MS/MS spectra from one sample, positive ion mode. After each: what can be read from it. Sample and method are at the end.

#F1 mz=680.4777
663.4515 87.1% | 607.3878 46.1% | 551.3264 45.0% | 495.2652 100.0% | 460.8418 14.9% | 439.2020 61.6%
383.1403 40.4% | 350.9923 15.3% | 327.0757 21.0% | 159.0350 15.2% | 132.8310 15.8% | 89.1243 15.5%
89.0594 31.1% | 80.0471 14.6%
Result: Ion C42H67NO4P+, likely [M+NH4]+ of C42H63O4P; structure open. RT = 1.5 min Collision energy 35.

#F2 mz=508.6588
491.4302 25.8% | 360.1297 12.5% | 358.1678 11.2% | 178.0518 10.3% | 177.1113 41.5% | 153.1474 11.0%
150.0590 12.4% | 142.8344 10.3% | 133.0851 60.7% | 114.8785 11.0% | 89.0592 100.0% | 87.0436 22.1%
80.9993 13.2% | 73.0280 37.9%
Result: Formula: undetermined. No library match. The spectrum may be mixed. RT = 1.5 min Collision energy 35.

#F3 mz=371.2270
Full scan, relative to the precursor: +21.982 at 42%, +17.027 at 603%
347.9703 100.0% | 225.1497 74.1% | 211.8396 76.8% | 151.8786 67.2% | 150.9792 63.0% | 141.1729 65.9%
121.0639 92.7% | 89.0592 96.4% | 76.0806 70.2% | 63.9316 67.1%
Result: Ion formula C16H35O9+; adduct and structure open. A better scan would help confirm this. Much of the strong signal is not assigned to this ion. RT = 1.5 min Collision energy 35.

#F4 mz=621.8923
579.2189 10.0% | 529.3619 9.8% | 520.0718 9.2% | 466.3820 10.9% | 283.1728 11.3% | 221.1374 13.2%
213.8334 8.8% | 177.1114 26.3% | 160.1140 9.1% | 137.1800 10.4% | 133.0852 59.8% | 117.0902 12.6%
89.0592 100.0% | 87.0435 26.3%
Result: Formula: undetermined. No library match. The spectrum may be mixed. RT = 1.5 min Collision energy 35.

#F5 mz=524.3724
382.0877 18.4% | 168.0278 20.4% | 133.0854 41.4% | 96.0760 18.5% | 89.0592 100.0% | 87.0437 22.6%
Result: Formula: undetermined. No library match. The spectrum may be mixed. RT = 1.5 min Collision energy 35.

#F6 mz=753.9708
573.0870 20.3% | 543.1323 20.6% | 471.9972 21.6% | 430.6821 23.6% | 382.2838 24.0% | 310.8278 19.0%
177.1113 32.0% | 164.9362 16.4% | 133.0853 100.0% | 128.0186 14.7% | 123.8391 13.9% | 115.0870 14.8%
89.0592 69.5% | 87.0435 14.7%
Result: Formula: undetermined. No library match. The spectrum may be mixed. RT = 1.5 min Collision energy 35.

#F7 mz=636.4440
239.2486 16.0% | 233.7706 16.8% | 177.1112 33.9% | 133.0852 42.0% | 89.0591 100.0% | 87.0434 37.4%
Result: Candidate ion formulas, none certain: C36H62NO8+ (78% of fragment height). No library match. RT = 1.5 min Collision energy 35.

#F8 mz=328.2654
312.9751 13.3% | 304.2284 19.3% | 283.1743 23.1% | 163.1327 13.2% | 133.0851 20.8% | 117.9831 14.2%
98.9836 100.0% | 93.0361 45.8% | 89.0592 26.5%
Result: Formula: undetermined. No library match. The spectrum may be mixed. RT = 1.5 min Collision energy 35.

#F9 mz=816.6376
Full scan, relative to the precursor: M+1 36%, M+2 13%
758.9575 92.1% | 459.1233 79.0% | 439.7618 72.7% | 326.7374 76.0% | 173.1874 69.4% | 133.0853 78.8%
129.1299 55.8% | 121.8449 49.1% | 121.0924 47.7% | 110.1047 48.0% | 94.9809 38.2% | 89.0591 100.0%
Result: Ion formula probably C42H90NO13+. Much of the strong signal is not assigned to this ion. RT = 1.5 min Collision energy 35.

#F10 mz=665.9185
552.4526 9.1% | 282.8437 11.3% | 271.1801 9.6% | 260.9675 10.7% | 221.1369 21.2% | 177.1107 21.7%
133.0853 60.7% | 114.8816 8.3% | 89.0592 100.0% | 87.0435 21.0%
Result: Formula: undetermined. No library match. The spectrum may be mixed. RT = 1.5 min Collision energy 35.

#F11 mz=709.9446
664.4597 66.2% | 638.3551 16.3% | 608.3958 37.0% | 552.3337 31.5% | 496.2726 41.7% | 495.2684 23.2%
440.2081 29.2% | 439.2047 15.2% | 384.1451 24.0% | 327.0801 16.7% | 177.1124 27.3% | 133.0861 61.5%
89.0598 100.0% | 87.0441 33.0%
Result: Formula: undetermined. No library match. The spectrum may be mixed. RT = 1.5 min Collision energy 35.

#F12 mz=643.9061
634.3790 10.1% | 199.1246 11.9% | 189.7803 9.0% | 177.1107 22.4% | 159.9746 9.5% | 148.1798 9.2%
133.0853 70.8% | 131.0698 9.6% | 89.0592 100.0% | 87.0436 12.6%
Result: Formula: undetermined. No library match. The spectrum may be mixed. RT = 1.5 min Collision energy 35.

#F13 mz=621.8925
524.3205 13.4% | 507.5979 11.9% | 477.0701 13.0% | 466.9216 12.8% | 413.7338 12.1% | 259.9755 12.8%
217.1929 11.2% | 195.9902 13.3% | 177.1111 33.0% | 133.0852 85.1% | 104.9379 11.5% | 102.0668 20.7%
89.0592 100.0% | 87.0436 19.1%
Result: Formula: undetermined. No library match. The spectrum may be mixed. RT = 1.5 min Collision energy 35.

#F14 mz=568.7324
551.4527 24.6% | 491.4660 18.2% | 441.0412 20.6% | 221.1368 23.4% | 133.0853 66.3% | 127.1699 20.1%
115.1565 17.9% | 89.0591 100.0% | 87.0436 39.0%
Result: Formula: undetermined. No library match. The spectrum may be mixed. RT = 1.6 min Collision energy 35.

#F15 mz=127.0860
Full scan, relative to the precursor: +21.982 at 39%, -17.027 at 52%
85.0755 100.0% <C4H9N2+ (C2H2O lost)> | 59.0652 11.6%
Result: Ion C6H11N2O+, likely [M+H]+ of C6H10N2O; structure open. A better scan would help confirm this. (p = 0.82). RT = 1.6 min Collision energy 35.

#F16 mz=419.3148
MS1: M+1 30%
381.4526 15.0% | 302.0854 13.7% | 290.2429 16.0% | 262.2306 15.3% | 191.1121 12.3% | 149.0225 100.0% <C8H5O3+>
143.9514 13.1% | 85.1006 26.6% <C6H13+> | 85.0766 13.4% | 71.0851 34.3% <C5H11+>
Result: Likely Diisononyl phthalate, CC(C)CCCCCCOC(=O)c1ccccc1C(=O)OCCCCCCC(C)C or a close isomer (C26H42O4, [M+H]+). Class: Benzene and substituted derivatives. (p = 0.79). RT = 1.6 min Collision energy 35.
Candidates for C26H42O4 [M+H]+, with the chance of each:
- 32% Diisononyl phthalate, CC(C)CCCCCCOC(=O)c1ccccc1C(=O)OCCCCCCC(C)C
- 9% Bis(3,5,5-trimethylhexyl) phthalate, CC(CCOC(=O)c1ccccc1C(=O)OCCC(C)CC(C)(C)C)CC(C)(C)C
- 5% bis(2,4-dimethylheptyl) benzene-1,2-dicarboxylate, CCCC(C)CC(C)COC(=O)c1ccccc1C(=O)OCC(C)CC(C)CCC
- 4% Dinonyl phthalate, CCCCCCCCCOC(=O)c1ccccc1C(=O)OCCCCCCCCC
- 50% not listed

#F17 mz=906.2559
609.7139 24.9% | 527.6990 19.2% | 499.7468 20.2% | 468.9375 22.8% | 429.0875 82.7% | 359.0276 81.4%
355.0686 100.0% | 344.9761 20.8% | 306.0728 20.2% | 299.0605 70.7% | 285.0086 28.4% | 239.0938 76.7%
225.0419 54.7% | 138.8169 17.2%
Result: Likely siloxane background ion. (p = 0.95) The spectrum may be mixed. RT = 1.6 min Collision energy 35.

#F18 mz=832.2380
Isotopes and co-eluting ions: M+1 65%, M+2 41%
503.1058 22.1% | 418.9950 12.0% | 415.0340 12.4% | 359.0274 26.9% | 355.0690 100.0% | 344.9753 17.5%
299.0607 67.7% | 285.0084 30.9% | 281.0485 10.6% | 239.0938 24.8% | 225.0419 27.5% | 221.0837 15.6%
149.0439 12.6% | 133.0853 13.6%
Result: Formula: undetermined. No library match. RT = 1.6 min Collision energy 35.

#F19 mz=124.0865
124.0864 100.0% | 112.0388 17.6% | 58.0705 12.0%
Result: Ion formula C6H10N3+; adduct and structure open. A better scan would help confirm this. The spectrum may be mixed. RT = 1.6 min Collision energy 35.

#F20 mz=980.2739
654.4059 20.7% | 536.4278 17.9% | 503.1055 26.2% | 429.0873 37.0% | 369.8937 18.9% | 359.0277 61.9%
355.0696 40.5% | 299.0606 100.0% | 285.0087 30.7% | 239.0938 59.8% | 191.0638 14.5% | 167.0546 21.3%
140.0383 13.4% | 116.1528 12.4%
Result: Likely siloxane background ion. (p = 0.95). RT = 1.6 min Collision energy 35.

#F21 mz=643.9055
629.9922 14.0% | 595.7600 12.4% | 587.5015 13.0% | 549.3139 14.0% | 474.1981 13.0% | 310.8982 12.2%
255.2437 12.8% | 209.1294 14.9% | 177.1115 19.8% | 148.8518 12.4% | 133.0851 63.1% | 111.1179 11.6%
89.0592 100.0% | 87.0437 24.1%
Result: Formula: undetermined. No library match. The spectrum may be mixed. RT = 1.6 min Collision energy 35.

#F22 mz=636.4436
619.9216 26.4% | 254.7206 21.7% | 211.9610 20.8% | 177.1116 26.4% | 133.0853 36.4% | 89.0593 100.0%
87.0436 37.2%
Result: Candidate ion formulas, none certain: C36H62NO8+ (66% of fragment height). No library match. The spectrum may be mixed. RT = 1.6 min Collision energy 35.

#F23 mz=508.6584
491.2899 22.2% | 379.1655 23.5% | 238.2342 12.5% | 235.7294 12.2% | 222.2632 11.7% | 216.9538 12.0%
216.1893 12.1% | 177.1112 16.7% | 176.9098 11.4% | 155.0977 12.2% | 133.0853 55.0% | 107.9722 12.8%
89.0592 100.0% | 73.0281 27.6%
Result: Formula: undetermined. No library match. The spectrum may be mixed. RT = 1.6 min Collision energy 35.

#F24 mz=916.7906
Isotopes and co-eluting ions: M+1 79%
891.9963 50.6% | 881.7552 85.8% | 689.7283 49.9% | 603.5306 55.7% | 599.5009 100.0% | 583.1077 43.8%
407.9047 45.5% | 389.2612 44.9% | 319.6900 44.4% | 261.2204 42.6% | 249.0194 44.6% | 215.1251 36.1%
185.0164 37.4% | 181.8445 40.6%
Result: Ion formula C57H106NO7+; adduct and structure open. A better scan would help confirm this. Much of the strong signal is not assigned to this ion. RT = 1.6 min Collision energy 35.

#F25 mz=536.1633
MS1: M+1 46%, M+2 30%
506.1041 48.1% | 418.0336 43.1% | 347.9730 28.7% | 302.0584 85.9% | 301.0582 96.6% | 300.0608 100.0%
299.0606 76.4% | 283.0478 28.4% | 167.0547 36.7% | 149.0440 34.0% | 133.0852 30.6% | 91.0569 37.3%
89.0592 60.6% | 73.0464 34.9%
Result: Likely siloxane background ion. A better scan would help confirm this. (p = 0.93). RT = 1.6 min Collision energy 35.

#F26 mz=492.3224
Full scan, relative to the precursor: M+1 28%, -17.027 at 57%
475.2955 29.2% <C28H44O4P+ (NH3 lost)> | 419.2334 56.2% <C24H36O4P+ (C4H11N lost)> | 363.1708 100.0% <C20H28O4P+> | 316.7963 3.5% | 307.1079 63.2% <C16H20O4P+> | 251.0455 51.5% <C12H12O4P+>
215.9058 3.3% | 180.7922 2.9% | 133.0852 5.1% | 101.0592 7.5% | 91.1058 3.0% | 89.0591 12.1%
73.0280 3.0% | 71.0851 7.1% <C5H11+>
Result: Tentatively bis(2,4-ditert-butylphenyl) hydrogen phosphate, CC(C)(C)c1ccc(OP(=O)(O)Oc2ccc(C(C)(C)C)cc2C(C)(C)C)c(C(C)(C)C)c1 (C28H43O4P, [M+NH4]+). Class: Organic phosphoric acids and derivatives. (p = 0.62). RT = 1.6 min Collision energy 35.
Candidates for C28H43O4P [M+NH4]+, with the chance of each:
- 62% bis(2,4-ditert-butylphenyl) hydrogen phosphate, CC(C)(C)c1ccc(OP(=O)(O)Oc2ccc(C(C)(C)C)cc2C(C)(C)C)c(C(C)(C)C)c1
- 4% bis(2,6-ditert-butylphenyl) hydrogen phosphate, CC(C)(C)c1cccc(C(C)(C)C)c1OP(=O)(O)Oc1c(C(C)(C)C)cccc1C(C)(C)C
- 3% bis(3,5-ditert-butylphenyl) hydrogen phosphate, CC(C)(C)c1cc(OP(=O)(O)Oc2cc(C(C)(C)C)cc(C(C)(C)C)c2)cc(C(C)(C)C)c1
- 31% not listed

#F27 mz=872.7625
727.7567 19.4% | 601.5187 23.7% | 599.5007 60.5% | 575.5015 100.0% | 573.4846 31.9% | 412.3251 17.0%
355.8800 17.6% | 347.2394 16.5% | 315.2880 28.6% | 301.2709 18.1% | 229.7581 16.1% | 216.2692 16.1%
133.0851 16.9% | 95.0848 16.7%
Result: Formula: undetermined. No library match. The spectrum may be mixed. RT = 1.7 min Collision energy 35.

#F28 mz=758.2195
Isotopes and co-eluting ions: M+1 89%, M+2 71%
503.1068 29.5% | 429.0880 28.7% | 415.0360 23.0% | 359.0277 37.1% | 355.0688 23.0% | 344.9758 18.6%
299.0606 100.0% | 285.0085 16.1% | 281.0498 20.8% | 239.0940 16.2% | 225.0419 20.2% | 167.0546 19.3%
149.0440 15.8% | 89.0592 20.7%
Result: Formula: undetermined. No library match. RT = 1.7 min Collision energy 35.

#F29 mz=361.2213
353.8101 3.4% | 341.2430 3.0% | 237.0078 2.9% | 185.0799 43.5% <C9H13O4+> | 157.0123 9.5% <C6H5O5+> | 139.0019 8.2%
136.9807 3.2% | 129.0175 100.0% <C5H5O4+> | 117.0904 4.0% | 111.0071 4.0% <C5H3O3+> | 103.0745 3.2% | 85.1007 17.5% <C6H13+>
71.0851 25.8% <C5H11+> | 68.9967 6.7% <C3HO2+>
Result: Likely Tributyl citrate, CCCCOC(=O)CC(O)(CC(=O)OCCCC)C(=O)OCCCC (C18H32O7, [M+H]+). Class: Carboxylic acids and derivatives. (p = 0.78) The spectrum may be mixed. RT = 1.7 min Collision energy 35.
Candidates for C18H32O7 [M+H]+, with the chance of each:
- 78% Tributyl citrate, CCCCOC(=O)CC(O)(CC(=O)OCCCC)C(=O)OCCCC
- 5% tris(2-methylpropyl) 2-hydroxypropane-1,2,3-tricarboxylate, CC(C)COC(=O)CC(O)(CC(=O)OCC(C)C)C(=O)OCC(C)C
- 17% not listed

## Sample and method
Species: Homo sapiens
MS platform: Obitrap ID-X Tribrid
Sample metadata: material: tibial bone; clinical group: deceased body donor; decomposition stage: Fresh; method: HILIC, positive ESI, metabolomics; time: 2-10 days (fresh, pre-placement)
Study: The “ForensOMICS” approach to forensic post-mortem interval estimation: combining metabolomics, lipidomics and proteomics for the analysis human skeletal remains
